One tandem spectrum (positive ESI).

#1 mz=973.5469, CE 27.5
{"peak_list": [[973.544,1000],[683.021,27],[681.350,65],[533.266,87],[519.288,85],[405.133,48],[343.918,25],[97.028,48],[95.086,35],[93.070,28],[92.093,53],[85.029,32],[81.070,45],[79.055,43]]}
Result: Fragments with one fitting formula: 97.028 C5H5O2+, 95.086 C7H11+, 93.070 C7H9+, 85.029 C4H5O2+, 81.070 C6H9+, 79.055 C6H7+.

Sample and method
Organism listed for the study: Nerium oleander
Instrument: Q Exactive
Project: Reference metabolome of Nerium oleander, several tissues, redundant spectra removed
